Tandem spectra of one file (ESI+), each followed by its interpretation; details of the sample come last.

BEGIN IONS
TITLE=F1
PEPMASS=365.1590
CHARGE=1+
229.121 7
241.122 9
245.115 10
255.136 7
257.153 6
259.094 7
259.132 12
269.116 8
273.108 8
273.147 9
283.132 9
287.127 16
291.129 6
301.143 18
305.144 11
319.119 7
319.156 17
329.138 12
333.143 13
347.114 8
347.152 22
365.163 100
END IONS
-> Neutral losses: 2 H2O to 329.138, CH2O2 + H2O to 301.143. No formula scored well. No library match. Elutes at 301 s.

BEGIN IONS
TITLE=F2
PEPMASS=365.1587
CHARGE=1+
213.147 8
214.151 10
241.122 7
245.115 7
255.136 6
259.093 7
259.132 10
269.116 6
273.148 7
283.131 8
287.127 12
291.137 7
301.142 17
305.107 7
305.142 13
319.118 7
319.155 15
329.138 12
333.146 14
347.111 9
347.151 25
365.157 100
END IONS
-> Likely formula C19H24O7 ([M+H]+, ion C19H25O7+). A better scan would help confirm this. Elutes at 288 s.
Annotated peaks: 365.157 C19H25O7+ precursor; 329.138 C19H21O5+ (loss of 2 H2O); 301.142 C18H21O4+ (loss of CH2O2 + H2O); 287.127 C17H19O4+ (loss of C2H6O3); 283.131 C18H19O3+ (loss of CH6O4); 273.148 C17H21O3+ (loss of C2H4O4); 269.116 C17H17O3+ (loss of C2H8O4); 259.132 C16H19O3+; 255.136 C17H19O2+; 245.115 C15H17O3+; 241.122 C16H17O2+; 213.147 C12H21O3+

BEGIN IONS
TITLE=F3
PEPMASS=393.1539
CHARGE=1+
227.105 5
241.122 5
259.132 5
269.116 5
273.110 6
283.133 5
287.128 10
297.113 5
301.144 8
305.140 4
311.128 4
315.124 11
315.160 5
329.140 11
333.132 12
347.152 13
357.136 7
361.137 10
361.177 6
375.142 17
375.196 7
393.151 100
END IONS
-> Ion formula C20H25O8+; adduct and structure open. A better scan would help confirm this. Elutes at 299 s.

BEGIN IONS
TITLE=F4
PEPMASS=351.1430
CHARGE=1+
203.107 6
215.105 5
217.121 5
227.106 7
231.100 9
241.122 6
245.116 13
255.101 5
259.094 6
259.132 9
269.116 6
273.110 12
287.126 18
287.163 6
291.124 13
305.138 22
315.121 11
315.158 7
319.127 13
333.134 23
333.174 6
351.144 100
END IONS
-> Likely formula C18H22O7 ([M+H]+, ion C18H23O7+). Elutes at 283 s.
Annotated peaks: 351.144 C18H23O7+ precursor; 315.121 C18H19O5+ (loss of 2 H2O); 305.138 C17H21O5+ (loss of CH2O2); 287.126 C17H19O4+ (loss of CH2O2 + H2O); 269.116 C17H17O3+ (loss of CH6O4); 259.132 C16H19O3+ (loss of C2H4O4); 255.101 C16H15O3+ (loss of C2H8O4); 245.116 C15H17O3+; 241.122 C16H17O2+; 231.100 C14H15O3+; 227.106 C15H15O2+; 217.121 C14H17O2+; 215.105 C14H15O2+; 203.107 C13H15O2+

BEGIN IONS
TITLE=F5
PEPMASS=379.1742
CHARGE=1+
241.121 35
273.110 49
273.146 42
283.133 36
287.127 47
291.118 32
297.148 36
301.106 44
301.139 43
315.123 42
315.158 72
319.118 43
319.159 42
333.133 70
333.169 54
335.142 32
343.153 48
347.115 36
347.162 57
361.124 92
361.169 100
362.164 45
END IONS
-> Likely formula C20H26O7 ([M+H]+, ion C20H27O7+). Elutes at 306 s.

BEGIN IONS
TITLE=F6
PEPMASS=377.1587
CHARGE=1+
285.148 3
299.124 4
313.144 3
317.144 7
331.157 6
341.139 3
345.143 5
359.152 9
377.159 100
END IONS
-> Ion formula C20H25O7+; adduct and structure open. Elutes at 295 s.

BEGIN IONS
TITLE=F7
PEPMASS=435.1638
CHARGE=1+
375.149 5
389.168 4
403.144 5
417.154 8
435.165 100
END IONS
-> Best ion formula, uncertain: C22H27O9+. Elutes at 297 s.

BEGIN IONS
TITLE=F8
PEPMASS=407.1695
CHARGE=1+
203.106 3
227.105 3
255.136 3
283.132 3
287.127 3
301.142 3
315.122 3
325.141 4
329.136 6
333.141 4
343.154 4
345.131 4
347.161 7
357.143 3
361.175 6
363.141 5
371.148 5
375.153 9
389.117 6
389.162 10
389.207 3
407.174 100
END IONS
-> Neutral losses: 2 H2O to 371.148, C6H12O6 to 227.105. No formula scored well. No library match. Elutes at 290 s.

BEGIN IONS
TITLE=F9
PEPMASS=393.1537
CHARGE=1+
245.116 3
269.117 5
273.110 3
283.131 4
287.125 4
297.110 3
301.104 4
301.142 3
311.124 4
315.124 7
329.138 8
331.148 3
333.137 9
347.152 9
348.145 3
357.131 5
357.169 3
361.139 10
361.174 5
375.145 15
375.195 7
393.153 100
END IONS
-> Ion formula C20H25O8+; adduct and structure open. A better scan would help confirm this. Elutes at 287 s.

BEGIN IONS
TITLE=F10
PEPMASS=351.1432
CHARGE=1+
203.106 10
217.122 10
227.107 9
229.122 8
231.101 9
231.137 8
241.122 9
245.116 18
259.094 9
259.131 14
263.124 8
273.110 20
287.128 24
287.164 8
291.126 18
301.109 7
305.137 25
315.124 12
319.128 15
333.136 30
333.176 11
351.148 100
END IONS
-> Neutral losses: CH2O2 to 305.137. No formula scored well. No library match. Elutes at 294 s.

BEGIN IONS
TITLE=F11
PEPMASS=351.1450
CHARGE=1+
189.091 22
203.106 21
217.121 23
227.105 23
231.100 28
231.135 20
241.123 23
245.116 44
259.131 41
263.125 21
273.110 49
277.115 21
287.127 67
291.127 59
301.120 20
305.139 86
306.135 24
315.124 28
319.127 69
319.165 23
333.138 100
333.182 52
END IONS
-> Neutral losses: 2 H2O to 315.124, CH2O2 to 305.139. No formula scored well. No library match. Elutes at 264 s.

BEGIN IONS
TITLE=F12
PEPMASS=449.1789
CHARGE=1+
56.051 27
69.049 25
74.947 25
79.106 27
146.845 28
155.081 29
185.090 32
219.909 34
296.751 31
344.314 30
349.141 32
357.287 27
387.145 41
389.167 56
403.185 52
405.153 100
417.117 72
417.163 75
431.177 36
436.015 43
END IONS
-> Best ion formula, uncertain: C23H29O9+. A better scan would help confirm this. Elutes at 284 s.

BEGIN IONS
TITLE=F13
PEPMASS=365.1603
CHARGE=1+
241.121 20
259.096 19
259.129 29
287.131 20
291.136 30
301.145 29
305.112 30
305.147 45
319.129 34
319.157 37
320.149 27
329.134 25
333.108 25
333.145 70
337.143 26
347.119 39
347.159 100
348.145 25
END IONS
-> Reads as metal adduct ion. Elutes at 259 s.

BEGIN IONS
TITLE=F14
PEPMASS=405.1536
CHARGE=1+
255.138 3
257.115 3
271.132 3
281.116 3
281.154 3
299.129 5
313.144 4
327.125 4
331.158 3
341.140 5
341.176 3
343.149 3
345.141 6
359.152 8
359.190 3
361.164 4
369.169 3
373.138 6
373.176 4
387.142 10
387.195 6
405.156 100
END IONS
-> Neutral losses: H2O to 387.142, CO2 to 361.164. No formula scored well. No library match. Elutes at 301 s.

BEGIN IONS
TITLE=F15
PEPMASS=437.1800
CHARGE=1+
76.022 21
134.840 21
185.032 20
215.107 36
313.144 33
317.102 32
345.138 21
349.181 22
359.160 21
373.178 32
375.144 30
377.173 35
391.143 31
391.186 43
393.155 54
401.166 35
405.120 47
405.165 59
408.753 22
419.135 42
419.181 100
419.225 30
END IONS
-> Best ion formula, uncertain: C22H29O9+. A better scan would help confirm this. Elutes at 299 s.

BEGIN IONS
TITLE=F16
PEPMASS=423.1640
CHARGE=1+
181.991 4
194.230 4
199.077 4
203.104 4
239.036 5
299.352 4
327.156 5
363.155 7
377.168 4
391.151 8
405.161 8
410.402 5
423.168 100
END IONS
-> Best ion formula, uncertain: C21H27O9+. A better scan would help confirm this. Elutes at 254 s.

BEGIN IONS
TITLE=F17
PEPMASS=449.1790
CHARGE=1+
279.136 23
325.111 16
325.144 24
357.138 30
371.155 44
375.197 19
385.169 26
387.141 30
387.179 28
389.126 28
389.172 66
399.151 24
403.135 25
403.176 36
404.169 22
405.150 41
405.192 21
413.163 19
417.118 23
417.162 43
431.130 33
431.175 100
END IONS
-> Best ion formula, uncertain: C23H29O9+. A better scan would help confirm this. Elutes at 296 s.

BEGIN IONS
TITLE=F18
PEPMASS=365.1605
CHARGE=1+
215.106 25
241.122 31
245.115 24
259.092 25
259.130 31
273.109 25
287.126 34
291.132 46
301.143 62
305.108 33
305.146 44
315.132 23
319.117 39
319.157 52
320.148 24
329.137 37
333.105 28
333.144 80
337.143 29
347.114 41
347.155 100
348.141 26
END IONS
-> Reads as metal adduct ion. A better scan would help confirm this. Elutes at 273 s.

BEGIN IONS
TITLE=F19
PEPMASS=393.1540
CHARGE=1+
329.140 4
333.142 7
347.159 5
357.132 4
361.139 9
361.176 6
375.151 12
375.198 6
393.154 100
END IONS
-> Ion formula C20H25O8+; adduct and structure open. A better scan would help confirm this. Elutes at 274 s.

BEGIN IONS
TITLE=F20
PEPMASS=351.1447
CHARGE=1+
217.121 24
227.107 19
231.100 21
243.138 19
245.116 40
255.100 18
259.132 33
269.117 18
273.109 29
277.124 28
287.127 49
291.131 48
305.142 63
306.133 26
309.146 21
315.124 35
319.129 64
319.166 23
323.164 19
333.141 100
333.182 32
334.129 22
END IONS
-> Neutral losses: 2 H2O to 315.124. No formula scored well. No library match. Elutes at 259 s.

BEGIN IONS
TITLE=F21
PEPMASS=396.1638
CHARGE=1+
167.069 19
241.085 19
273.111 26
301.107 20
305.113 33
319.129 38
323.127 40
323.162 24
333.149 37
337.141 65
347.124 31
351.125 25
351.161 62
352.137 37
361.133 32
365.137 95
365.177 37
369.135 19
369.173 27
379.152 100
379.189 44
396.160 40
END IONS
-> No formula scored well. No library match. Elutes at 252 s.

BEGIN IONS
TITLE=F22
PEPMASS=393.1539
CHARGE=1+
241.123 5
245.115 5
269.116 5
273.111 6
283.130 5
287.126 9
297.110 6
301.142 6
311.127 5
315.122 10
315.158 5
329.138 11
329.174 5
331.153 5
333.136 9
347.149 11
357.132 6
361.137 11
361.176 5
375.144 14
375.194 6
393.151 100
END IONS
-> Likely formula C20H24O8 ([M+H]+, ion C20H25O8+). Elutes at 301 s.

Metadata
Source given for the study: environmental samples
Instrument: Q Exactive
Study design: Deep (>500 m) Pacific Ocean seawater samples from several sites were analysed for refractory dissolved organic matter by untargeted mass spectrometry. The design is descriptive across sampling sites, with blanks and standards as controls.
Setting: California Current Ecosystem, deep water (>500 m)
Material: deep seawater dissolved organic matter
Dataset: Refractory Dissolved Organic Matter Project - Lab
Tags: dissolved organic matter
